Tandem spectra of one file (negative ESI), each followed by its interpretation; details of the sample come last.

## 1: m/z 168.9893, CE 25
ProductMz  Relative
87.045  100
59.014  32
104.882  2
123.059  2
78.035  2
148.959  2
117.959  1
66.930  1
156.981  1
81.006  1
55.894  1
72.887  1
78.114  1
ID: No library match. No formula scored well. It comes off at 662 s.

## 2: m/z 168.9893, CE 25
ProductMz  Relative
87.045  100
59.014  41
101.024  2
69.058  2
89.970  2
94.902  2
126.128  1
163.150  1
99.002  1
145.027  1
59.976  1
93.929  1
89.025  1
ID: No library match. No formula scored well. It comes off at 663 s.

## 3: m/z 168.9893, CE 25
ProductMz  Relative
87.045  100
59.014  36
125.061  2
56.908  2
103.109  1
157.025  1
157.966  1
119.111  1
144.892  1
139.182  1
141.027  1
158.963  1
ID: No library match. No formula scored well. It comes off at 663 s.

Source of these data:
MS platform: Thermo Scientific Orbitrap Fusion
Study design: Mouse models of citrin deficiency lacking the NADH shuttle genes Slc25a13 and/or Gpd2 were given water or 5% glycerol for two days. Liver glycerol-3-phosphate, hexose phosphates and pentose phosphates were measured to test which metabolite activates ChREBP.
Sample: run type: blank
Study: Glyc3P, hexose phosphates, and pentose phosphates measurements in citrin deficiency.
